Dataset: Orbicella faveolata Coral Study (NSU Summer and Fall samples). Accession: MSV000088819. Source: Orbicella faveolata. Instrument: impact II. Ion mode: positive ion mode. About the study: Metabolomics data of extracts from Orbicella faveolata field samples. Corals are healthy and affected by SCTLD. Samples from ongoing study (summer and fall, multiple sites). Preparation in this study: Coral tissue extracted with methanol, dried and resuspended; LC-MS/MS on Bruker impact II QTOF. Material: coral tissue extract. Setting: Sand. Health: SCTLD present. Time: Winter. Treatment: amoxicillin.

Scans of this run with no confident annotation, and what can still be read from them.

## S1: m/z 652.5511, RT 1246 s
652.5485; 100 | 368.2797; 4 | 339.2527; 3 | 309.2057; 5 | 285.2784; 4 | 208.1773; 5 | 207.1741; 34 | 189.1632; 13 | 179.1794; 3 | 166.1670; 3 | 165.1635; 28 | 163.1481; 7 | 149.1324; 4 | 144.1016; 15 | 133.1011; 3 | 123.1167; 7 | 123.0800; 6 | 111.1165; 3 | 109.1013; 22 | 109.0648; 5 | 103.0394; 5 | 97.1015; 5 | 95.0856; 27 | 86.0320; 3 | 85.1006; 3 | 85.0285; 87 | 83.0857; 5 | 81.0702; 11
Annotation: Ion C39H74NO6+, likely [M]+ of C39H74NO6; structure open. A better scan would help confirm this.
Assigned peaks: 652.5485 = C39H74NO6+ precursor; 368.2797 = C21H38NO4+; 309.2057 = C18H29O4+; 285.2784 = C18H37O2+; 207.1741 = C14H23O+; 189.1632 = C14H21+; 165.1635 = C12H21+; 163.1481 = C12H19+; 149.1324 = C11H17+; 144.1016 = C7H14NO2+; 123.1167 = C9H15+; 123.0800 = C8H11O+; 109.1013 = C8H13+; 109.0648 = C7H9O+; 103.0394 = C4H7O3+; 97.1015 = C7H13+; 95.0856 = C7H11+; 85.0285 = C4H5O2+; 83.0857 = C6H11+; 81.0702 = C6H9+

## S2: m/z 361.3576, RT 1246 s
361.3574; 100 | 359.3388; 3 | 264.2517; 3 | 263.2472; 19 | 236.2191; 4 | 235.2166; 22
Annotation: Best ion formula, uncertain: C24H45N2+.
Assigned peaks: 361.3574 = C24H45N2+ precursor; 263.2472 = C17H31N2+; 235.2166 = C15H27N2+
Ranked candidates for C24H44N2 [M+H]+: 4,6-didecylpyrimidine, CCCCCCCCCCc1cc(CCCCCCCCCC)ncn1, p=11%; 2,5-didecylpyrazine, CCCCCCCCCCc1cnc(CCCCCCCCCC)cn1, p=10%; something else, p=79%

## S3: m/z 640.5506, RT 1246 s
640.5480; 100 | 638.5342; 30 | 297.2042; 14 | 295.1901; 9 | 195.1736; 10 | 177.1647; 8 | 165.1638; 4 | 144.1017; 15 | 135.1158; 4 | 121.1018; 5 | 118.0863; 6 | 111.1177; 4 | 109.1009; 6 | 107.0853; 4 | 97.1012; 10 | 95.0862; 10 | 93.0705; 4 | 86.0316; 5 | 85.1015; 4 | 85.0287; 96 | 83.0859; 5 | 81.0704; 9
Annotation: Ranked ion formulas (unconfirmed): C38H74NO6+ 0.75. If C38H74NO6+: main product ions: 295.1901 C17H27O4+, 195.1736 C13H23O+, 177.1647 C13H21+, 165.1638 C12H21+, 121.1018 C9H13+, 111.1177 C8H15+, 109.1009 C8H13+, 107.0853 C8H11+, 97.1012 C7H13+, 95.0862 C7H11+, 93.0705 C7H9+, 85.1015 C6H13+, 85.0287 C4H5O2+, 83.0859 C6H11+, 81.0704 C6H9+.

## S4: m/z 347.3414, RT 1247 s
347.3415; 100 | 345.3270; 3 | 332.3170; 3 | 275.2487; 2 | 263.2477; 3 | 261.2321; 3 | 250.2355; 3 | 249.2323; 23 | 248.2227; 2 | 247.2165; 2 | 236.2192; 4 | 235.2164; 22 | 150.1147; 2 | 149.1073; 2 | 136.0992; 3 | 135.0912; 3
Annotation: Best ion formula, uncertain: C23H43N2+.
Assigned peaks: 347.3415 = C23H43N2+ precursor; 275.2487 = C18H31N2+; 263.2477 = C17H31N2+; 261.2321 = C17H29N2+; 249.2323 = C16H29N2+; 247.2165 = C16H27N2+; 235.2164 = C15H27N2+; 149.1073 = C9H13N2+; 136.0992 = C8H12N2+•; 135.0912 = C8H11N2+

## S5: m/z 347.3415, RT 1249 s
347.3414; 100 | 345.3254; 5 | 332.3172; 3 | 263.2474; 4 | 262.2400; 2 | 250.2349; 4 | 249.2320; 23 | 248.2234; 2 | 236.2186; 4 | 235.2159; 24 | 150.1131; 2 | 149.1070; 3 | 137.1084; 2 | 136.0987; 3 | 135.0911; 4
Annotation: Best ion formula, uncertain: C23H43N2+.
Assigned peaks: 347.3414 = C23H43N2+ precursor; 332.3172 = C22H40N2+•; 263.2474 = C17H31N2+; 249.2320 = C16H29N2+; 235.2159 = C15H27N2+; 149.1070 = C9H13N2+; 136.0987 = C8H12N2+•; 135.0911 = C8H11N2+

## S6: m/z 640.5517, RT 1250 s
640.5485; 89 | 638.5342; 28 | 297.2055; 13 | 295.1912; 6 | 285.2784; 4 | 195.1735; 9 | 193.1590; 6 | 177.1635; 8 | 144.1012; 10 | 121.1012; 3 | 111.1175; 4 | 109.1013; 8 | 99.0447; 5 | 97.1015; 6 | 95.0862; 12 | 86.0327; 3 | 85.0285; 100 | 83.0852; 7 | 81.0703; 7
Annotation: Low-mass fragments fit 109.1013 C8H13+, 97.1015 C7H13+, 85.0285 C4H5O2+, 83.0852 C6H11+, 81.0703 C6H9+. Ranked ion formulas (unconfirmed): C38H74NO6+ 0.36.

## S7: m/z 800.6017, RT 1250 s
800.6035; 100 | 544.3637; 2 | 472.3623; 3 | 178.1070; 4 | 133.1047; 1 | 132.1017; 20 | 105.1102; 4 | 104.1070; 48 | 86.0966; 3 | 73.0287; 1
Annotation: Best ion formula, uncertain: C48H82NO8+.
Assigned peaks: 800.6035 = C48H82NO8+ precursor; 544.3637 = C32H50NO6+; 472.3623 = C26H50NO6+; 178.1070 = C7H16NO4+; 132.1017 = C6H14NO2+; 104.1070 = C5H14NO+; 86.0966 = C5H12N+

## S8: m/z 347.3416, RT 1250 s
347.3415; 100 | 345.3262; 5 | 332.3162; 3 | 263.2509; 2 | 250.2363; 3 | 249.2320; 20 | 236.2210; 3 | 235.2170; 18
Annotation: Best ion formula, uncertain: C23H43N2+.
Assigned peaks: 347.3415 = C23H43N2+ precursor; 249.2320 = C16H29N2+; 235.2170 = C15H27N2+

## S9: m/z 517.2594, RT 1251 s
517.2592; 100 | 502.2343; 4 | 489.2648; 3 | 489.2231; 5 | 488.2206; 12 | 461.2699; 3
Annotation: Best ion formula, uncertain: C33H33N4O2+. Class: Tetrapyrroles and derivatives.
Assigned peaks: 517.2592 = C33H33N4O2+ precursor; 502.2343 = C32H30N4O2+•; 489.2648 = C32H33N4O+; 488.2206 = C31H28N4O2+•; 461.2699 = C31H33N4+
Ranked candidates for C33H32N4O2 [M+H]+: C=Cc1c(C)c2cc3nc4c5c6[nH]c(cc7nc(cc1[nH]2)C(C)=C7CC)c(C)c6C(=O)C5=C(O)CCC4C3C, p=44%; something else, p=56%

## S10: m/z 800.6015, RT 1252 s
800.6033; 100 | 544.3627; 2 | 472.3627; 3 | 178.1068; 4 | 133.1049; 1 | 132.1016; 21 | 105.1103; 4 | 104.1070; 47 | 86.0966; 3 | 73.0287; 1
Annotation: Best ion formula, uncertain: C48H82NO8+.
Assigned peaks: 800.6033 = C48H82NO8+ precursor; 544.3627 = C32H50NO6+; 472.3627 = C26H50NO6+; 178.1068 = C7H16NO4+; 132.1016 = C6H14NO2+; 104.1070 = C5H14NO+; 86.0966 = C5H12N+

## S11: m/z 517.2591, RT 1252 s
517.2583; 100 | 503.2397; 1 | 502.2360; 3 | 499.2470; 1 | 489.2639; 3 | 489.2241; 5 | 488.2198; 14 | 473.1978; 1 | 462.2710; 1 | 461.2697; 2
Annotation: Best ion formula, uncertain: C33H33N4O2+. Class: Tetrapyrroles and derivatives.
Assigned peaks: 517.2583 = C33H33N4O2+ precursor; 502.2360 = C32H30N4O2+•; 489.2639 = C32H33N4O+; 488.2198 = C31H28N4O2+•; 473.1978 = C30H25N4O2+; 461.2697 = C31H33N4+
Ranked candidates for C33H32N4O2 [M+H]+: C=Cc1c(C)c2cc3nc4c5c6[nH]c(cc7nc(cc1[nH]2)C(C)=C7CC)c(C)c6C(=O)C5=C(O)CCC4C3C, p=44%; something else, p=56%

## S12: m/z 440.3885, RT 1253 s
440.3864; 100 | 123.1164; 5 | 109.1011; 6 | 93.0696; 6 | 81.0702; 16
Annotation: Best ion formula, uncertain: C30H50NO+.
Assigned peaks: 440.3864 = C30H50NO+ precursor; 123.1164 = C9H15+; 109.1011 = C8H13+; 93.0696 = C7H9+; 81.0702 = C6H9+

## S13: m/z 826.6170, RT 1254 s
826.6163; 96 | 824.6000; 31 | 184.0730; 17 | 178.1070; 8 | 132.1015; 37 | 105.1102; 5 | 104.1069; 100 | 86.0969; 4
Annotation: Best ion formula, uncertain: C50H84NO8+.
Assigned peaks: 826.6163 = C50H84NO8+ precursor; 184.0730 = C9H12O4+•; 178.1070 = C7H16NO4+; 132.1015 = C6H14NO2+; 104.1069 = C5H14NO+

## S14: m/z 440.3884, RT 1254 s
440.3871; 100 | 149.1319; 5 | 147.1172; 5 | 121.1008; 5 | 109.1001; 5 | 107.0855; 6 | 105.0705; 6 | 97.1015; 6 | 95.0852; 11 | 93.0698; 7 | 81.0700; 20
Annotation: The ion is C30H50NO+. A better scan would help confirm this.
Assigned peaks: 440.3871 = C30H50NO+ precursor; 149.1319 = C11H17+; 147.1172 = C11H15+; 121.1008 = C9H13+; 107.0855 = C8H11+; 105.0705 = C8H9+; 97.1015 = C7H13+; 95.0852 = C7H11+; 93.0698 = C7H9+; 81.0700 = C6H9+

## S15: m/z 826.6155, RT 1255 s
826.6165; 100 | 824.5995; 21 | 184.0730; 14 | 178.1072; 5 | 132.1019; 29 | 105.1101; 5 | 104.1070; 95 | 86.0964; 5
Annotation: Best ion formula, uncertain: C50H84NO8+.
Assigned peaks: 826.6165 = C50H84NO8+ precursor; 184.0730 = C9H12O4+•; 178.1072 = C7H16NO4+; 132.1019 = C6H14NO2+; 104.1070 = C5H14NO+; 86.0964 = C5H12N+

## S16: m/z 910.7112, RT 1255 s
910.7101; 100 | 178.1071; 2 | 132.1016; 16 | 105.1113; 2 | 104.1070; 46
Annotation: Best ion formula, uncertain: C56H96NO8+.
Assigned peaks: 910.7101 = C56H96NO8+ precursor; 178.1071 = C7H16NO4+; 132.1016 = C6H14NO2+; 104.1070 = C5H14NO+

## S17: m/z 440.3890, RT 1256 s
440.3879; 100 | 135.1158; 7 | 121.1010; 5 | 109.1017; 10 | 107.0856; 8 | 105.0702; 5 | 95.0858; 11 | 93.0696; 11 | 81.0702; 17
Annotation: The ion is C30H50NO+. A better scan would help confirm this.
Assigned peaks: 440.3879 = C30H50NO+ precursor; 121.1010 = C9H13+; 109.1017 = C8H13+; 107.0856 = C8H11+; 105.0702 = C8H9+; 95.0858 = C7H11+; 93.0696 = C7H9+; 81.0702 = C6H9+

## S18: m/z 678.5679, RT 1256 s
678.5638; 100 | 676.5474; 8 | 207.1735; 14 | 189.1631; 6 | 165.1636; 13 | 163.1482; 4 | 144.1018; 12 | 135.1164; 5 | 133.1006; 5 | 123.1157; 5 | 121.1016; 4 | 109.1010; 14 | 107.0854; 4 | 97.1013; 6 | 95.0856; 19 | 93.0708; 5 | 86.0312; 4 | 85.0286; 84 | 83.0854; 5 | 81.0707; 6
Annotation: Best ion formula, uncertain: C41H76NO6+. A better scan would help confirm this.
Assigned peaks: 678.5638 = C41H76NO6+ precursor; 207.1735 = C14H23O+; 189.1631 = C14H21+; 165.1636 = C12H21+; 163.1482 = C12H19+; 144.1018 = C7H14NO2+; 135.1164 = C10H15+; 133.1006 = C10H13+; 121.1016 = C9H13+; 109.1010 = C8H13+; 107.0854 = C8H11+; 97.1013 = C7H13+; 95.0856 = C7H11+; 93.0708 = C7H9+; 85.0286 = C4H5O2+; 83.0854 = C6H11+; 81.0707 = C6H9+

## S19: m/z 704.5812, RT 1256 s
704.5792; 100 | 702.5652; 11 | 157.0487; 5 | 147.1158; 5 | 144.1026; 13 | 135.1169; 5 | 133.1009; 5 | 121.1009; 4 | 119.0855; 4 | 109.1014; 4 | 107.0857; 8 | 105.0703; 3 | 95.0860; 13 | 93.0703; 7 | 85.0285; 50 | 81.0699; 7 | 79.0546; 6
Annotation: Ranked ion formulas (unconfirmed): C43H78NO6+ 0.89. If C43H78NO6+: main product ions: 157.0487 C7H9O4+, 147.1158 C11H15+, 135.1169 C10H15+, 133.1009 C10H13+, 121.1009 C9H13+, 119.0855 C9H11+, 109.1014 C8H13+, 107.0857 C8H11+, 105.0703 C8H9+, 95.0860 C7H11+, 93.0703 C7H9+, 85.0285 C4H5O2+, 81.0699 C6H9+, 79.0546 C6H7+.
